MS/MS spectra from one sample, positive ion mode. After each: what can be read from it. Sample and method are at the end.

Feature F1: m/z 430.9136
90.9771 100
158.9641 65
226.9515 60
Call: Likely salt cluster ion: C6H6O12Na7+. Retention time: 12.6 min.

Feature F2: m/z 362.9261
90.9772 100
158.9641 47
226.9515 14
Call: Likely salt cluster ion: C5H5O10Na6+. Retention time: 12.6 min.

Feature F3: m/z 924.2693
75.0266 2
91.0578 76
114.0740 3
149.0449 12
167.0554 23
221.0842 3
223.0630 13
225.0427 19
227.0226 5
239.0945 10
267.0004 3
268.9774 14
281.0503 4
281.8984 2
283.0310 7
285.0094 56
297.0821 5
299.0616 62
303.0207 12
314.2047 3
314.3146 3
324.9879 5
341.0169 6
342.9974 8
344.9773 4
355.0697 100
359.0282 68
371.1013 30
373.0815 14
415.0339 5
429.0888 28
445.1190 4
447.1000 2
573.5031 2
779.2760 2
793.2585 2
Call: Reads as siloxane background ion. Retention time: 12.7 min.

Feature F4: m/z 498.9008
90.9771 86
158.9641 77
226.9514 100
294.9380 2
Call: Likely salt cluster ion: C7H3O10F6Na6+. Retention time: 12.7 min.

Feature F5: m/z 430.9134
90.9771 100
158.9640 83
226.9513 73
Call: Likely salt cluster ion: C6H6O12Na7+. Retention time: 12.7 min.

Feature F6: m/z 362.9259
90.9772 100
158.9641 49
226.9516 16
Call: Likely salt cluster ion: C5H5O10Na6+. Retention time: 12.7 min.

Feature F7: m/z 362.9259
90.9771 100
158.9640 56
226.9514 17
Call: Likely salt cluster ion: C5H5O10Na6+. Retention time: 12.8 min.

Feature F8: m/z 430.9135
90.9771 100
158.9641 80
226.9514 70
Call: Likely salt cluster ion: C6H6O12Na7+. Retention time: 12.9 min.

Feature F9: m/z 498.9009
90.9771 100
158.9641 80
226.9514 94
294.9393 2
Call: Likely salt cluster ion: C7H3O10F6Na6+. Retention time: 12.9 min.

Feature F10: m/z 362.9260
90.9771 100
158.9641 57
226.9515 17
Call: Likely salt cluster ion: C5H5O10Na6+. Retention time: 12.9 min.

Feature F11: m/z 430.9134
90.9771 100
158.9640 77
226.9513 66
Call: Likely salt cluster ion: C6H6O12Na7+. Retention time: 13.0 min.

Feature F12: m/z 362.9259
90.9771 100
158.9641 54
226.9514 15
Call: Likely salt cluster ion: C5H5O10Na6+. Retention time: 13.0 min.

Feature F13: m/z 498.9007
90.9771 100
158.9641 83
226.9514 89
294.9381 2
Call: Likely salt cluster ion: C7H3O10F6Na6+. Retention time: 13.0 min.

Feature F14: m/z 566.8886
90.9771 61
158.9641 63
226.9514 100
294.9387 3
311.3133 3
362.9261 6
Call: Reads as inorganic or metal-containing ion. Retention time: 13.0 min.

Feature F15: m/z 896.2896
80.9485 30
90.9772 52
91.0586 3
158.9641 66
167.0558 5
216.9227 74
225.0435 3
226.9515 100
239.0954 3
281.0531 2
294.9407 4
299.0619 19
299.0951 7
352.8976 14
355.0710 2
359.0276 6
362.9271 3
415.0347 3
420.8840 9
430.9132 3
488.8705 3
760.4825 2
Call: Reads as siloxane background ion. A better scan would help confirm this. Retention time: 13.0 min.

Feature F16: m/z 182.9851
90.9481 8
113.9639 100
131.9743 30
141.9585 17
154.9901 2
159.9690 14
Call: Reads as inorganic or metal-containing ion. Retention time: 13.2 min.

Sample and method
Source given for the study: environmental samples
MS platform: Q Exactive
Method: C18 reverse phase, Q Exactive
Extract: solid phase extraction (PPL), methanol elution
Depth (m): 10
Material: seawater dissolved organic matter
Setting: reef
Dataset: DOM samples from Aruba 2019
